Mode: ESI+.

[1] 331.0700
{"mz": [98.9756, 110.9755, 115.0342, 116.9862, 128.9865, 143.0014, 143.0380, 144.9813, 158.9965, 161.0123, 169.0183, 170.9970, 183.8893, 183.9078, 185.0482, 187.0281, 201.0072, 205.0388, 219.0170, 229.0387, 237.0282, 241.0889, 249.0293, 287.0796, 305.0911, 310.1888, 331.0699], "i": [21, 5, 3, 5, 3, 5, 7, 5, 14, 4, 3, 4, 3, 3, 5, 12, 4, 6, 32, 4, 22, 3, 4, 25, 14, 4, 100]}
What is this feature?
Reads as calcium adduct ion (CaC12H19O8+). RT 1.6 min.

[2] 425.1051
{"mz": [90.9775, 153.0158, 169.0479, 210.0841, 220.9341, 233.0767, 301.1673, 309.0956, 345.0934, 363.1055, 369.7903, 381.1153], "i": [11, 5, 4, 8, 6, 18, 3, 14, 4, 24, 4, 100], "ann": ["", "C5H6NaO4+", "", "", "", "", "", "C13H18NaO7+", "", "C16H20NaO8+ (loss of CH2O3)", "", "C16H22NaO9+ (loss of CO2)"]}
Annotation?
Best ion formula, uncertain: C17H22NaO11+. RT 1.7 min.

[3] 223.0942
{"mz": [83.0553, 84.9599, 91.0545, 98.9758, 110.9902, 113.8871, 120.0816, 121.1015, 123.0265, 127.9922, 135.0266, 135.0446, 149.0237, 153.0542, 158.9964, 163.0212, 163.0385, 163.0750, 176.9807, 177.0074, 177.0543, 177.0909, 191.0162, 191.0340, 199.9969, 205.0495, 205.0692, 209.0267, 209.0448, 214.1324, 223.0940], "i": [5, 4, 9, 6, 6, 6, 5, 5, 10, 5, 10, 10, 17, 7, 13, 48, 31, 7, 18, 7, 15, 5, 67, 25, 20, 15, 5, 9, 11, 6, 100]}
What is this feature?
The ion is C10H16NaO4+. This ion alone may not settle the call. Much of the strong signal is not assigned to this ion. RT 1.7 min.

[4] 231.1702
{"mz": [84.9604, 86.0970, 108.0645, 110.9523, 128.9510, 130.9581, 132.1020, 185.1648, 231.1702], "i": [4, 84, 3, 4, 5, 3, 100, 30, 91], "ann": ["", "C5H12N+", "", "", "", "", "C6H14NO2+ (loss of C5H9NO)", "C10H21N2O+ (loss of CH2O2)", "precursor"]}
Which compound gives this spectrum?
Ion C11H23N2O3+, likely [M+H]+ of C11H22N2O3; structure open. Likely class: Carboxylic acids and derivatives. RT 1.8 min.
Structure candidates for C11H22N2O3 [M+H]+, most likely first: Valylleucine, CC(C)CC(NC(=O)C(N)C(C)C)C(=O)O, p=25% | ValylIsoleucine, CCC(C)C(NC(=O)C(N)C(C)C)C(=O)O, p=11% | Leucylvaline, CC(C)CC(N)C(=O)NC(C(=O)O)C(C)C, p=4% | not listed, p=60%

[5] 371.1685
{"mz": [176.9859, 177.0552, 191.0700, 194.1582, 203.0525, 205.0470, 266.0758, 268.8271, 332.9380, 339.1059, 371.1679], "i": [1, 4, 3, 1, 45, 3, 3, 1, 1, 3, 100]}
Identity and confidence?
Tentative formulas, best first: C22H27O3S+ (score 0.10, explains 61%). RT 1.9 min.

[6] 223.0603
{"mz": [79.0549, 89.0392, 91.0546, 97.0111, 105.0701, 107.0495, 110.9904, 117.0339, 119.0487, 121.0109, 123.0189, 123.0260, 135.0268, 135.0439, 135.0805, 145.0283, 149.0236, 151.1116, 161.0234, 163.0214, 163.0390, 163.1119, 173.0234, 176.9810, 177.0544, 177.1275, 191.0162, 191.0340, 193.0496, 195.0651, 199.9966, 205.0494, 205.1228, 209.0259, 209.0448, 223.0600], "i": [14, 4, 13, 7, 4, 15, 8, 5, 4, 9, 3, 15, 17, 39, 4, 65, 11, 3, 7, 76, 70, 5, 26, 9, 77, 4, 100, 53, 24, 6, 10, 65, 4, 11, 10, 64], "ann": ["C6H7+", "", "C7H7+", "", "C8H9+", "C7H7O+", "", "C8H5O+", "C8H7O+", "", "", "", "", "C8H7O2+ (loss of C3H4O3)", "", "C9H5O2+ (loss of C2H6O3)", "C8H5O3+ (loss of C3H6O2)", "", "C9H5O3+ (loss of C2H6O2)", "", "C9H7O3+ (loss of C2H4O2)", "", "", "", "C10H9O3+ (loss of CH2O2)", "", "", "C10H7O4+ (loss of CH4O)", "C10H9O4+ (loss of CH2O)", "C10H11O4+ (loss of CO)", "", "C11H9O4+ (loss of H2O)", "", "", "C10H9O5+ (loss of CH2)", "precursor"]}
Identity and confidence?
The ion is C11H11O5+. RT 1.9 min.

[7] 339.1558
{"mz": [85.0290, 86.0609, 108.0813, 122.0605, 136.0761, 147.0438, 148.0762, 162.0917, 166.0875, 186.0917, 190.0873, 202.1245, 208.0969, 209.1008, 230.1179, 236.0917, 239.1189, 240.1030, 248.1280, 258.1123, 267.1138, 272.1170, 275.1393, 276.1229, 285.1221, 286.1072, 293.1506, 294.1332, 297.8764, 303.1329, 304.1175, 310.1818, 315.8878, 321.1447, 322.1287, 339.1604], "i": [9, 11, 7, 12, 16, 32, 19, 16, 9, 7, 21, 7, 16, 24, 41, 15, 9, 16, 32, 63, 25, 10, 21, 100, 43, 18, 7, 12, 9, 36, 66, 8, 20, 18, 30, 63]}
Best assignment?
Losses from the precursor: C8H13NO5 to 136.0761. Tentative formulas, best first: C16H23N2O6+ (score 0.75, explains 86%). The first would be C16H22N2O6 as [M+H]+. Under C16H23N2O6+: fragment formulas: 322.1287 C16H20NO6+, 321.1447 C16H21N2O5+, 304.1175 C16H18NO5+, 294.1332 C15H20NO5+, 293.1506 C15H21N2O4+, 286.1072 C16H16NO4+, 276.1229 C15H18NO4+, 275.1393 C15H19N2O3+, 267.1138 C16H15N2O2+, 258.1123 C15H16NO3+, 248.1280 C14H18NO3+, 240.1030 C15H14NO2+, 239.1189 C15H15N2O+, 236.0917 C12H14NO4+, 230.1179 C14H16NO2+, 208.0969 C11H14NO3+, 190.0873 C11H12NO2+, 186.0917 C12H12NO+, 166.0875 C9H12NO2+, 162.0917 C10H12NO+, 148.0762 C9H10NO+, 147.0438 C9H7O2+, 136.0761 C8H10NO+, 122.0605 C7H8NO+, 108.0813 C7H10N+, 86.0609 C4H8NO+, 85.0290 C4H5O2+. RT 2.1 min.

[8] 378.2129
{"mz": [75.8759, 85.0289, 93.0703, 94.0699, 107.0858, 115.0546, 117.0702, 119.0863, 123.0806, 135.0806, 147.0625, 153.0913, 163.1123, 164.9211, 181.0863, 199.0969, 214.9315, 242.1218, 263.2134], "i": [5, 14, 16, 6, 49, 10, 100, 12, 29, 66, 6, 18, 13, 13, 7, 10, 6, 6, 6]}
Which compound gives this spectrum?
Fragments with one fitting formula: 163.1123 C11H15O+, 135.0806 C9H11O+, 123.0806 C8H11O+, 119.0863 C9H11+, 117.0702 C9H9+, 115.0546 C9H7+, 107.0858 C8H11+, 93.0703 C7H9+, 85.0289 C4H5O2+. Tentative formulas, best first: C17H32NO8+ (score 0.35, explains 76%). RT 2.2 min.

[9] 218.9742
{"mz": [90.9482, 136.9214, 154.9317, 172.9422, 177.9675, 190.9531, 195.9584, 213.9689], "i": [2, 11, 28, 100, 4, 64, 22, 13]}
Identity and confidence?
Reads as inorganic or metal-containing ion. RT 2.4 min.

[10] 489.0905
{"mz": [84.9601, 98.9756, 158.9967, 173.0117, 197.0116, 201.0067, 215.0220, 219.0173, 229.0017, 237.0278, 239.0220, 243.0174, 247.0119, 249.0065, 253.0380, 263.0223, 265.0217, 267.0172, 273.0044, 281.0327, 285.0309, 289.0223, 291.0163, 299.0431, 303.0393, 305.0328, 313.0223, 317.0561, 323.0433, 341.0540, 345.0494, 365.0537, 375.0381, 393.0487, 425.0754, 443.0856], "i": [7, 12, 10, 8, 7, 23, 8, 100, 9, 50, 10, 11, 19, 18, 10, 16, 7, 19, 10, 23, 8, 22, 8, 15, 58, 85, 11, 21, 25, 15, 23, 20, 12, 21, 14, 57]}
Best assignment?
Reads as metal adduct ion. RT 2.5 min.

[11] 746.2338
{"mz": [83.0496, 85.0289, 95.0496, 97.0289, 97.0651, 111.0442, 113.0238, 113.0600, 125.0599, 127.0390, 129.0549, 141.0181, 143.0703, 153.0545, 157.0496, 171.0650, 183.0286, 189.0756, 201.0392, 261.0602, 287.0753, 311.0750, 445.1313], "i": [18, 100, 3, 3, 4, 13, 5, 2, 3, 33, 3, 21, 3, 2, 8, 27, 9, 3, 41, 67, 2, 4, 28], "ann": ["C5H7O+", "C4H5O2+", "", "", "C6H9O+", "C6H7O2+", "C5H5O3+", "", "", "C6H7O3+", "", "C6H5O4+", "", "", "C7H9O4+", "C8H11O4+", "C8H7O5+", "", "C8H9O6+", "C10H13O8+", "", "", ""]}
What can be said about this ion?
Ion C28H44NO22+, likely [M+NH4]+ of C28H40O22; structure open. RT 2.5 min.

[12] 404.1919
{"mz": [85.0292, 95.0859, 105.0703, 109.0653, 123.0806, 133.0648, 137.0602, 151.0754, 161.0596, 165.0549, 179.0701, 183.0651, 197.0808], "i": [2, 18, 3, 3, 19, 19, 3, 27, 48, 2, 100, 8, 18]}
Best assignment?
Fragments with one fitting formula: 123.0806 C8H11O+, 95.0859 C7H11+. Tentative formulas, best first: C18H30NO9+ (score 0.48, explains 83%). RT 2.5 min.

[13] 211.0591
{"mz": [79.0550, 81.0704, 86.0970, 91.0547, 93.0703, 95.0497, 105.0700, 109.0651, 119.0493, 121.0650, 123.0440, 130.9665, 133.0651, 137.0597, 147.0440, 148.9769, 149.0599, 151.0392, 151.0757, 161.0598, 165.0546, 165.0915, 167.0338, 169.0495, 175.0389, 193.0493, 193.0862, 193.1224, 211.0599], "i": [2, 8, 6, 11, 5, 10, 4, 38, 14, 8, 7, 3, 4, 29, 23, 4, 10, 6, 3, 3, 36, 3, 3, 4, 100, 17, 2, 2, 13], "ann": ["", "C6H9+", "", "C7H7+", "C7H9+", "C6H7O+", "C8H9+", "C7H9O+", "C8H7O+ (loss of C2H4O4)", "C8H9O+ (loss of C2H2O4)", "C7H7O2+ (loss of C3H4O3)", "", "", "C8H9O2+ (loss of C2H2O3)", "C9H7O2+ (loss of CH2O2 + H2O)", "", "C9H9O2+ (loss of CH2O3)", "C8H7O3+ (loss of C2H4O2)", "", "", "C9H9O3+ (loss of CH2O2)", "", "", "", "C10H7O3+ (loss of 2 H2O)", "C10H9O4+ (loss of H2O)", "", "", "precursor"]}
Identity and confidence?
Ion C10H11O5+, likely [M+H]+ of C10H10O5; structure open. RT 2.6 min.

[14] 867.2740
{"mz": [215.0316, 317.1250, 318.8630, 427.1204, 445.0693, 445.1311, 463.1630, 493.9557, 727.5393, 746.3946], "i": [6, 4, 4, 40, 6, 100, 14, 4, 4, 6], "ann": ["C10H8NaO4+", "", "", "C17H24NaO11+", "", "C17H26NaO12+", "", "", "", ""]}
What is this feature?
Ion C34H52NaO24+, likely [2M+Na]+ of C17H26O12; structure open. This ion alone may not settle the call. RT 2.6 min.

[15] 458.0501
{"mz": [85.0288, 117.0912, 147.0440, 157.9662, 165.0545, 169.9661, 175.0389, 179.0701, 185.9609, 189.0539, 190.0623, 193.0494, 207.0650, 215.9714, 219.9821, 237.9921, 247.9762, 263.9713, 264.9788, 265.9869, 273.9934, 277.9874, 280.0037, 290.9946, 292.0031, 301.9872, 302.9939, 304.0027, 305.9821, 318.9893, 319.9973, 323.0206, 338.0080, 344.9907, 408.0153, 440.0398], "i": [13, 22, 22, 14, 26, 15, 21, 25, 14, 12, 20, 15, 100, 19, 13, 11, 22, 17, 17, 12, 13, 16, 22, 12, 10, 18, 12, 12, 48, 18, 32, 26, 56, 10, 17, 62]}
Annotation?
Reads as metal adduct ion. RT 2.7 min.

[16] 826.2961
{"mz": [109.0650, 121.0648, 123.0441, 137.0596, 147.0438, 163.0753, 165.0545, 175.0388, 179.0701, 183.0651, 189.0542, 193.0494, 197.0807, 207.0650, 211.0600, 225.0755], "i": [7, 2, 4, 11, 7, 2, 100, 11, 11, 15, 4, 72, 7, 65, 3, 80], "ann": ["C7H9O+", "", "C7H7O2+", "C8H9O2+", "C9H7O2+", "", "C9H9O3+", "C10H7O3+", "C10H11O3+", "C9H11O4+", "C11H9O3+", "C10H9O4+", "C10H13O4+", "C11H11O4+", "", "C11H13O5+"]}
Best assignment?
Ion C34H52NO22+, likely [M+NH4]+ of C34H48O22; structure open. RT 2.7 min.

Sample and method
Sample origin: Stachytarpheta cayennensis
Instrument: Q Exactive
Sample metadata: extract: methanol-water (4:1); latitude and longitude as deposited: 21.63 N, 158.04 W; method: C18 reverse phase, positive mode, Q Exactive; material: plant
Title: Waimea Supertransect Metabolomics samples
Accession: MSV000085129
